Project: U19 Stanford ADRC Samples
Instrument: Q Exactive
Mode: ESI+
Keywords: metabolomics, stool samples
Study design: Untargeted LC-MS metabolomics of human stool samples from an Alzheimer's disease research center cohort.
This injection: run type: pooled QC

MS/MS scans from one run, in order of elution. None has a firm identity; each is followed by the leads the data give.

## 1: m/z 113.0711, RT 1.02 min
strong (>30%): 113.0712 [precursor] 72.9374 69.0451 [C3H5N2+ (loss of C2H4O)]
medium (5-30%): 96.0808 96.0445 [C5H6NO+ (loss of NH3)] 90.9478 86.0602 [C4H8NO+ (loss of HCN)] 70.0655 [C4H8N+ (loss of HNCO)] 68.0499 [C4H6N+ (loss of CH3NO)] 67.0546 58.0656 [C3H8N+ (loss of C2HNO)]
weak (<5%): 97.0650 97.0287 95.0493 85.0759 [C4H9N2+ (loss of CO)] 85.0650 84.0810 72.0811 72.0446 [C3H6NO+ (loss of C2H3N)] 71.0495 69.0703 55.9349
Call: Ion formula probably C5H9N2O+. May be an in-source fragment. Estimated probability 0.82.

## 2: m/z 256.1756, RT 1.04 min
strong (>30%): 239.1493 [C10H23O6+ (loss of NH3)] 133.0863 [C6H13O3+ from *CCOCCOCCO] 89.0599 [C4H9O2+ from *CCOCCO]
medium (5-30%): 180.1142 176.9386 169.0275 140.0162 101.0797 90.0634 87.8711 84.9601
Call: [M+NH4]+ of C10H22O6, probably pentaethylene glycol, OCCOCCOCCOCCOCCO. Likely class: Organooxygen compounds. Estimated probability 0.88.
Candidates for C10H22O6 [M+NH4]+, with the chance of each: pentaethylene glycol, OCCOCCOCCOCCOCCO 88%; none of these 12%

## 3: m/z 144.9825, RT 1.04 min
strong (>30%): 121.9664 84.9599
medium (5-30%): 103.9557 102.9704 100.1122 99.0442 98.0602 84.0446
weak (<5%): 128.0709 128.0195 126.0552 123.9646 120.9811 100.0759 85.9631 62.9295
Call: Reads as inorganic or metal-containing ion. Estimated probability 0.80.

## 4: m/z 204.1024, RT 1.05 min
strong (>30%): 204.1024 [precursor]
medium (5-30%): 176.1074 [C11H14NO+ (loss of CO)]
weak (<5%): 177.1107
Call: Ion formula probably C12H14NO2+. Estimated probability 0.77.

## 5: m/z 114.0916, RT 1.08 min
strong (>30%): 114.0916 [precursor]
medium (5-30%): 96.0809 [C6H10N+ (loss of H2O)] 72.9375 72.0811 [C4H10N+ (loss of C2H2O)] 70.0655 [C4H8N+ (loss of C2H4O)] 69.0703 [C5H9+ (loss of CH3NO)] 68.0499 [C4H6N+ (loss of C2H6O)]
weak (<5%): 98.0602 [C5H8NO+ (loss of CH4)] 97.0649 [C6H9O+ (loss of NH3)] 97.0285 96.0445 90.9478 86.0603 [C4H8NO+ (loss of C2H4)] 79.0545 [C6H7+ (loss of H2O + NH3)] 73.0399 72.0447 [C3H6NO+ (loss of C3H6)] 69.0452 69.0339 [C4H5O+ (loss of C2H7N)] 67.0546 [C5H7+ (loss of CH5NO)] 58.0656 [C3H8N+ (loss of C3H4O)] 55.9349 55.0548 [C4H7+ (loss of C2H5NO)]
Call: Ion C6H12NO+, likely [M+H]+ of C6H11NO; structure open. Estimated probability 0.79.
Candidates for C6H11NO [M+H]+, with the chance of each: Caprolactam, OC1=NCCCCC1 26%; 3-iminohexan-2-one, CCCC(=N)C(C)=O 5%; none of these 69%

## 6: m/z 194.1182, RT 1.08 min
strong (>30%): 194.1181 [precursor] 135.0444 [C8H7O2+ (loss of C3H9N)] 89.0599
medium (5-30%): 170.9732 133.0864 73.0288 [C3H5O2+] 58.0656 [C3H8N+]
weak (<5%): 178.0871 [C10H12NO2+ (loss of CH4)] 172.9782 172.1960 152.0706 [C8H10NO2+ (loss of C3H6)] 149.9613 149.0601 [C9H9O2+ (loss of C2H7N)] 141.9707 136.0478 131.9513 130.0171 125.9644 109.9589 107.0492 [C7H7O+ (loss of C4H9NO)] 87.0443 [C4H7O2+] 83.9299
Call: Ion formula probably C11H16NO2+. Estimated probability 0.66.
Candidates for C11H16NO2 [M]+, with the chance of each: (3-carboxyphenyl)methyl-trimethylazanium, C[N+](C)(C)Cc1cccc(C(=O)O)c1 30%; (4-carboxyphenyl)methyl-trimethylazanium, C[N+](C)(C)Cc1ccc(C(=O)O)cc1 5%; none of these 65%

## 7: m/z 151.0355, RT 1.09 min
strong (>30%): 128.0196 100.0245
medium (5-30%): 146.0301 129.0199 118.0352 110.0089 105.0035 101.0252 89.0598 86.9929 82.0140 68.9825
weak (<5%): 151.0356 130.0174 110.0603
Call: Likely magnesium adduct ion: MgC5H7N2O2+. Estimated probability 0.79.

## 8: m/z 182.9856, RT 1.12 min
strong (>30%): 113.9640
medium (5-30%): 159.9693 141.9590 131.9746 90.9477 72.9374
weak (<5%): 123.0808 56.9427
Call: Reads as inorganic or metal-containing ion. Estimated probability 0.80.

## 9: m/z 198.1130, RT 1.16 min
strong (>30%): 128.9510 85.0650 [C5H9O+]
medium (5-30%): 198.1131 [precursor] 181.0866 [C10H13O3+ (loss of NH3)] 174.9856 158.9615 158.0031 151.0394 146.9617 135.9458 127.0394 [C6H7O3+ (loss of C4H9N)] 125.0028 114.0552 [C5H8NO2+ (loss of C5H8O)] 106.9921 100.0759 [C5H10NO+ (loss of C5H6O2)] 97.0649 [C6H9O+] 88.9685 86.0683 85.0287 [C4H5O2+] 81.0701 [C6H9+] 74.0967 [C4H12N+] 69.0702 [C5H9+]
Call: The ion is C10H16NO3+. This scan alone may not settle the call. Estimated probability 0.91.

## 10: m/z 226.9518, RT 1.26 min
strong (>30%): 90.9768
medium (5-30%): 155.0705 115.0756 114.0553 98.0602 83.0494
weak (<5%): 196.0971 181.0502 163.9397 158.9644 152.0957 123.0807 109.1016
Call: Reads as inorganic or metal-containing ion. This scan alone may not settle the call. Estimated probability 0.78.

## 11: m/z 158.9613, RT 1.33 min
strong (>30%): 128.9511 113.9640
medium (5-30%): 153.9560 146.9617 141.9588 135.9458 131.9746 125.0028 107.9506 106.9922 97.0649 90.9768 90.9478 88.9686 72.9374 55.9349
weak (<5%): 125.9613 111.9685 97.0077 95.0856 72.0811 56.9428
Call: Reads as inorganic or metal-containing ion. Estimated probability 0.80.

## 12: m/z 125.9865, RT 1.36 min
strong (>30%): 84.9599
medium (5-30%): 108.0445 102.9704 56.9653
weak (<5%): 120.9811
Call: Likely calcium adduct ion: CaC3H4NO2+. Estimated probability 0.65.

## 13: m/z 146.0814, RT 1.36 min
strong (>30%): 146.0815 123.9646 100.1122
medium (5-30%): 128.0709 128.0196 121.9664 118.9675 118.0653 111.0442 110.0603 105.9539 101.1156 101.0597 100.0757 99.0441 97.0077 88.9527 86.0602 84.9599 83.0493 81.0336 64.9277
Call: Ion C6H12NO3+, likely [M+H]+ of C6H11NO3; structure open. Much of the strong signal is not assigned to this ion.

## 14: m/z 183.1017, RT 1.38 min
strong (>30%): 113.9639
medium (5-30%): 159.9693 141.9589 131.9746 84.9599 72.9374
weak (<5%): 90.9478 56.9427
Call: Reads as inorganic or metal-containing ion. Estimated probability 0.80.

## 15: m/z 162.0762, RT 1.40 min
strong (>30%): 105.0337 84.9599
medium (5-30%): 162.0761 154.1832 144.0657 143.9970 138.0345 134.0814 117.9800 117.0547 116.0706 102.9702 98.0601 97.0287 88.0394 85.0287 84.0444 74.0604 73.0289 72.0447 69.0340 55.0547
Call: The ion is C6H12NO4+.
